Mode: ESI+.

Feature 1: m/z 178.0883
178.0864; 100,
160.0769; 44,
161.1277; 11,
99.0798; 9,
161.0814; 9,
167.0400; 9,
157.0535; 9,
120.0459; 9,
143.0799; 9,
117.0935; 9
Precursor loses H2O to 160.0769. Elutes at 115 s.

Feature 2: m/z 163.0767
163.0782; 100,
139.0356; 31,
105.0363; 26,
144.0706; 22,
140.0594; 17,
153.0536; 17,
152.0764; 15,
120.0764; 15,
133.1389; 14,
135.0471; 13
No annotation. Elutes at 116 s.

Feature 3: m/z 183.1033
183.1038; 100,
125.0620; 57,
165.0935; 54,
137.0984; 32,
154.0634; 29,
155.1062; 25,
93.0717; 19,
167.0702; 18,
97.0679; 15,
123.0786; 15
No annotation. Elutes at 117 s.

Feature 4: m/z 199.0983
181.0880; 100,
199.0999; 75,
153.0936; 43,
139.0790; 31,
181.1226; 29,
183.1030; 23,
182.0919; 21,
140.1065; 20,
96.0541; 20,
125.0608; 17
Not annotated. Elutes at 118 s.

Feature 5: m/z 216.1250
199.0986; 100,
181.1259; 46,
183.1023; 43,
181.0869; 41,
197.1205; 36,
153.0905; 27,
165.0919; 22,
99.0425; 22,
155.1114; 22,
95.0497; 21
Precursor loses H2O + NH3 to 181.0869. Fragments with one fitting formula: 95.0497 C6H7O+. Elutes at 118 s.

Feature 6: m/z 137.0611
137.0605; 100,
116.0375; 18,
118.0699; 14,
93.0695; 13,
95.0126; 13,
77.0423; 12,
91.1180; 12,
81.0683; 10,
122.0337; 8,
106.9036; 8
Precursor loses C3H6 to 95.0126. Fragments with one fitting formula: 95.0126 C5H3O2+, 93.0695 C7H9+. Elutes at 119 s.

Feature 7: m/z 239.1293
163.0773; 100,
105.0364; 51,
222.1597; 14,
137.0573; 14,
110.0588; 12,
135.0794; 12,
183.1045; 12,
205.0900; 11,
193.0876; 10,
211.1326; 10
Tentative composition C13H19O4+. A better scan would help confirm this. Some main peaks are unassigned, so the spectrum may be mixed. Elutes at 120 s.

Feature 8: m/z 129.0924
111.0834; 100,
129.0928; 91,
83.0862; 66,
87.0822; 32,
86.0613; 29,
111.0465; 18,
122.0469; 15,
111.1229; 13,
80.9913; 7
Precursor loses C2H2O to 87.0822, CH2O2 to 83.0862. Fragments with one fitting formula: 83.0862 C6H11+. Elutes at 121 s.

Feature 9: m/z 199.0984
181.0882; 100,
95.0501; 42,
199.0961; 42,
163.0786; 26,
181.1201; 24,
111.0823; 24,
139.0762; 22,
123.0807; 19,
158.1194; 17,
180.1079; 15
Precursor loses C2H4O2 to 139.0762. Fragments with one fitting formula: 123.0807 C8H11O+. Elutes at 123 s.

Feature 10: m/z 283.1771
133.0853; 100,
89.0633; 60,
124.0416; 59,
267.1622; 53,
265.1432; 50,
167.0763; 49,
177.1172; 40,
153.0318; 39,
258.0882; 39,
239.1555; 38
Tentative composition C12H27O7+. A better scan would help confirm this. Some main peaks are unassigned, so the spectrum may be mixed. Elutes at 123 s.

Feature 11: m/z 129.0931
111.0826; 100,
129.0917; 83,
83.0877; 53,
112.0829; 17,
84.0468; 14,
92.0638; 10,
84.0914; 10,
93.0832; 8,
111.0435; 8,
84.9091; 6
Precursor loses H2O to 111.0826, CH2O2 to 83.0877. Elutes at 123 s.

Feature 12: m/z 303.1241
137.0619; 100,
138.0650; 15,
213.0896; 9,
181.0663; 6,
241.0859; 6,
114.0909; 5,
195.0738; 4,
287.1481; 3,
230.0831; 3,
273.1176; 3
Tentative composition C17H19O5+. A better scan would help confirm this. Some main peaks are unassigned, so the spectrum may be mixed. Elutes at 125 s.

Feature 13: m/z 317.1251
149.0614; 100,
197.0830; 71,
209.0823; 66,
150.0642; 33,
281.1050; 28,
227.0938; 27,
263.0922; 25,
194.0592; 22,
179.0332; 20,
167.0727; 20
Tentative composition C14H21O8+. Possibly formed in the source. Some main peaks are unassigned, so the spectrum may be mixed. Elutes at 126 s.

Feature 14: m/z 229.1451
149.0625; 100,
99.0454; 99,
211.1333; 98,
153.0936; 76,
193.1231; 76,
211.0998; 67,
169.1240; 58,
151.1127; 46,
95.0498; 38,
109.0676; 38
Tentative composition C12H21O4+. A better scan would help confirm this. Some main peaks are unassigned, so the spectrum may be mixed. Elutes at 128 s.

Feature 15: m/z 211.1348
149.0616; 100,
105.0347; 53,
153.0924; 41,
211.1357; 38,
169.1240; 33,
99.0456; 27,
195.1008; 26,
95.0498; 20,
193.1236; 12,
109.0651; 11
Precursor loses H2O to 193.1236, C2H2O to 169.1240. Fragments with one fitting formula: 109.0651 C7H9O+. Elutes at 131 s.

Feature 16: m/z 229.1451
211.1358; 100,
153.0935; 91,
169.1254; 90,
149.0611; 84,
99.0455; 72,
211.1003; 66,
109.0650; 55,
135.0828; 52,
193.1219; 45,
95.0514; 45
Tentative composition C12H21O4+. A better scan would help confirm this. Some main peaks are unassigned, so the spectrum may be mixed. Elutes at 131 s.

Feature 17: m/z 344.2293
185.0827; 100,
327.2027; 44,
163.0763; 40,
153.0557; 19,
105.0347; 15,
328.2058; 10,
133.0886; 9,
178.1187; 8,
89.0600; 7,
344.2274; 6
Tentative composition C14H34NO8+. A better scan would help confirm this. Elutes at 132 s.

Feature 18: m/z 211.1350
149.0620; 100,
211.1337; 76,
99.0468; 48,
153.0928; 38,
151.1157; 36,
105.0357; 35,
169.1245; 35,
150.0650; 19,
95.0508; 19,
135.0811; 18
Precursor loses C2H2O to 169.1245. Elutes at 133 s.

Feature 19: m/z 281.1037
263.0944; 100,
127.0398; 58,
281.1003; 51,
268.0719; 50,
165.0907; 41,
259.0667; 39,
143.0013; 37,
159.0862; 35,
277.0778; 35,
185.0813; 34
Unassigned. Elutes at 133 s.

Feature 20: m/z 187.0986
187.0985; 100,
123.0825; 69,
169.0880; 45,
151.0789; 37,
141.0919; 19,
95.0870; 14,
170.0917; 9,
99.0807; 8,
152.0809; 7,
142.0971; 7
Precursor loses H2O to 169.0880, CH2O2 to 141.0919, CH2O2 + H2O to 123.0825. Fragments with one fitting formula: 99.0807 C6H11O+. Elutes at 136 s.

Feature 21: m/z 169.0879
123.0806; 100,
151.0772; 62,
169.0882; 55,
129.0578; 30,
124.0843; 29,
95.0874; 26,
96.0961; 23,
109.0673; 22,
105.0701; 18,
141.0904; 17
Precursor loses H2O to 151.0772, CH2O2 to 123.0806, C2H4O2 to 109.0673, C2H2O3 to 95.0874. Fragments with one fitting formula: 123.0806 C8H11O+, 105.0701 C8H9+. Elutes at 136 s.

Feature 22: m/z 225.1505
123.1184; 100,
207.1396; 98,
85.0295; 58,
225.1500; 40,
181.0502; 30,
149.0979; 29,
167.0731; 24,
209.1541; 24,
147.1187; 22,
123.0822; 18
Precursor loses H2O to 207.1396. Elutes at 136 s.

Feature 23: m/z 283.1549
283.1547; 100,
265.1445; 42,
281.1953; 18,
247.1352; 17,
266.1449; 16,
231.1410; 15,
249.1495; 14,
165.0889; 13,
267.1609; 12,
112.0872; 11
Tentative composition C15H23O5+. Elutes at 136 s.

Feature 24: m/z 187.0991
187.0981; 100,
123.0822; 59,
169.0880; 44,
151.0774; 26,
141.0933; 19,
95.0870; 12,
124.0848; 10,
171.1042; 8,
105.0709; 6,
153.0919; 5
Precursor loses H2O to 169.0880, 2 H2O to 151.0774, CH2O2 to 141.0933, CH2O2 + H2O to 123.0822. Elutes at 137 s.

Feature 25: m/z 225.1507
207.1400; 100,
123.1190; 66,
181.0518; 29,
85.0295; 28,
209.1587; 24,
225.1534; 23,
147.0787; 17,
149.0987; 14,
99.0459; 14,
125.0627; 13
Precursor loses H2O to 207.1400. Elutes at 137 s.

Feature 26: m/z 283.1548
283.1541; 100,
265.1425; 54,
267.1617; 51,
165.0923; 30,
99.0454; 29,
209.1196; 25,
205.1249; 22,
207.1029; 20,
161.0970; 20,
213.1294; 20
Likely formula C15H22O5 ([M+H]+, ion C15H23O5+). Elutes at 137 s.

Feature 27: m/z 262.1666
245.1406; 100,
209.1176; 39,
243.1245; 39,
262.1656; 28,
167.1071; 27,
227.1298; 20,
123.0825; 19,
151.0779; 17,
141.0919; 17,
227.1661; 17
Tentative composition C12H24NO5+. A better scan would help confirm this. Elutes at 138 s.

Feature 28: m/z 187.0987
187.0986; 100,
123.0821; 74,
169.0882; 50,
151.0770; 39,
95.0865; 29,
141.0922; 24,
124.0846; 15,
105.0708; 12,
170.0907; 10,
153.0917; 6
Precursor loses H2O to 169.0882, 2 H2O to 151.0770, CH2O2 to 141.0922, CH2O2 + H2O to 123.0821. Elutes at 138 s.

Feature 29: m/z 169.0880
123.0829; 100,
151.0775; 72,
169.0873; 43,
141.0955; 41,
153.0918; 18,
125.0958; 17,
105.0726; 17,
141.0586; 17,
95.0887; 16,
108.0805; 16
Precursor loses H2O to 151.0775, CH2O2 to 123.0829, CH2O2 + H2O to 105.0726. Elutes at 139 s.

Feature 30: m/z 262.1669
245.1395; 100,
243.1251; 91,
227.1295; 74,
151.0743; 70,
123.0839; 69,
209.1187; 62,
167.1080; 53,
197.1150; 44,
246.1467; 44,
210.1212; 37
Tentative composition C12H24NO5+. A better scan would help confirm this. Elutes at 139 s.

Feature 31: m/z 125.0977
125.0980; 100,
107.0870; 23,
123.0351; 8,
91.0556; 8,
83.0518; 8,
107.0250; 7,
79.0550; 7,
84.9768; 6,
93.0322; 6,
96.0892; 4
Precursor loses H2O to 107.0870, C2H6O to 79.0550. Elutes at 142 s.

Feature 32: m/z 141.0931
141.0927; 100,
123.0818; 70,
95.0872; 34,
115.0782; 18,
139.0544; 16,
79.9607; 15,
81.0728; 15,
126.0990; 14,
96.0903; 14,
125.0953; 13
Precursor loses H2O to 123.0818, CH2O2 to 95.0872. Elutes at 142 s.

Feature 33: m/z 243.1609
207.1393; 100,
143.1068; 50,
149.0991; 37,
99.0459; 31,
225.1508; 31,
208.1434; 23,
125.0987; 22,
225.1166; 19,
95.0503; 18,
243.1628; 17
Tentative composition C13H23O4+. A better scan would help confirm this. Elutes at 143 s.

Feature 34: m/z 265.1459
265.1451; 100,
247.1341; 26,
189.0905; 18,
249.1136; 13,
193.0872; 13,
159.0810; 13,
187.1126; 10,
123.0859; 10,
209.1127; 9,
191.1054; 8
Precursor loses H2O to 247.1341. Elutes at 150 s.

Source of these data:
Organism or sample type: Homo sapiens
Acquired on: maXis
Preparation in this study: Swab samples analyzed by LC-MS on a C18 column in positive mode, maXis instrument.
Method: C18 column, positive mode, maXis
Material: skin swab, chest
Project: Surferbiome London
